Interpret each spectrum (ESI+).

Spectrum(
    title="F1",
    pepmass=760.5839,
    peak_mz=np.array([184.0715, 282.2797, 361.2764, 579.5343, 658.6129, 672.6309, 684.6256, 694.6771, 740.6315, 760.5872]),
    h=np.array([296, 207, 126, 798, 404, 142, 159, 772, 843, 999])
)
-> Ion formula probably C42H83NO8P+. RT 8.6 min.

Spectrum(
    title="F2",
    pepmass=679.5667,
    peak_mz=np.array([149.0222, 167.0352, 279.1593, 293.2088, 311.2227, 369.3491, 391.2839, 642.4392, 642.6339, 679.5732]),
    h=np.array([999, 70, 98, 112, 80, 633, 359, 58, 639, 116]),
    ion=["C8H5O3+", "", "C16H23O4+", "", "C18H31O4+", "C27H45+", "C24H39O4+", "", "", "precursor"]
)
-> Ion formula probably C45H75O4+. RT 8.7 min.

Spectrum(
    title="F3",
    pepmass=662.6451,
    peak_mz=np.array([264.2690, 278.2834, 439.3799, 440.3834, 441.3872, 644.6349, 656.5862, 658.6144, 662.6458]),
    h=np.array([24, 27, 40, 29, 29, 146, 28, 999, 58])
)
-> Ion formula C43H84NO3+; adduct and structure open. A better scan would help confirm this. Much of the strong signal is not assigned to this ion. RT 8.6 min.

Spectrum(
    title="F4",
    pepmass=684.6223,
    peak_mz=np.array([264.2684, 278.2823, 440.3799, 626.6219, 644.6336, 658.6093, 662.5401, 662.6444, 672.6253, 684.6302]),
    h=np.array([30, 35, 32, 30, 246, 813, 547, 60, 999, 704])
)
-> Reads as inorganic or metal-containing ion. RT 8.6 min.

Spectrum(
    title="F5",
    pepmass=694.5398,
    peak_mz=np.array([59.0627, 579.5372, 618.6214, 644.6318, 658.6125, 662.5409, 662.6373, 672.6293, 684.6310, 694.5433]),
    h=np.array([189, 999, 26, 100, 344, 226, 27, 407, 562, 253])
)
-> Ion formula C39H77KNO6+; adduct and structure open. This ion alone may not settle the call. RT 8.6 min.

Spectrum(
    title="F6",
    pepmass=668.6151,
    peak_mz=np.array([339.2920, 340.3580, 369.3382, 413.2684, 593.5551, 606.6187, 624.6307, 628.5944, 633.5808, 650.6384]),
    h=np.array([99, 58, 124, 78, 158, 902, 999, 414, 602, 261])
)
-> Formula candidates: C41H82NO5+ (70% of fragment height). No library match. RT 8.6 min.

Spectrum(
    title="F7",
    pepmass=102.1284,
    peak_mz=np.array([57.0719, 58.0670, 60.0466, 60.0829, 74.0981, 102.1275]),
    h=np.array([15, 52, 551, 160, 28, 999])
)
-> Ion formula probably C6H16N+. RT 8.7 min.

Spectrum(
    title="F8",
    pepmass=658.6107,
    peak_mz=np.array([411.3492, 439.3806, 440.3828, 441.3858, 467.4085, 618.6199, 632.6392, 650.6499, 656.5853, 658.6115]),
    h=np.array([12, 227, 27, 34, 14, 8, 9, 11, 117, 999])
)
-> Ion formula C41H81NNaO3+; adduct and structure open. This ion alone may not settle the call. RT 8.6 min.

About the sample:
This injection: method: QTOF positive mode; run type: pooled QC
Title: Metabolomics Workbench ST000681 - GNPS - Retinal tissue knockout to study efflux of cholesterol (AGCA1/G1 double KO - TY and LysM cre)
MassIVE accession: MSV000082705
